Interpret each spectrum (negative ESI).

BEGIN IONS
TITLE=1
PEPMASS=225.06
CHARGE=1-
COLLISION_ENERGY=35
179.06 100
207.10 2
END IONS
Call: Best ion formula, uncertain: C7H13O8-. This scan alone may not settle the call. It comes off at 972 s.

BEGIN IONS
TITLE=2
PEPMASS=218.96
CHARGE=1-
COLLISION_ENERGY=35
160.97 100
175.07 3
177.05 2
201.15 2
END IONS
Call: Best ion formula, uncertain: C8H5Cl2O3-. This scan alone may not settle the call. It comes off at 973 s.

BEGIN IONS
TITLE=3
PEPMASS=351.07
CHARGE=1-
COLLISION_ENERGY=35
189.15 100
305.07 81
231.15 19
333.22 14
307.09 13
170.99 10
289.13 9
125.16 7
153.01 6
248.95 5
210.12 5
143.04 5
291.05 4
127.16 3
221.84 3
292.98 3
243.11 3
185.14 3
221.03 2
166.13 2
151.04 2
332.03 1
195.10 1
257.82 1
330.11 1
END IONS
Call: Best ion formula, uncertain: C16H15O9-. It comes off at 973 s.

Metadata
Listed for the study as a whole: Jatropha curcas, blank sample
MS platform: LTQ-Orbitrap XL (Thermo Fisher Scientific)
Sample metadata: organism: Jatropha curcas; tissue: fruit; isolate: KDRI2022_SE15_JC0001; dev stage: stage 1 (female flower-buds)
Data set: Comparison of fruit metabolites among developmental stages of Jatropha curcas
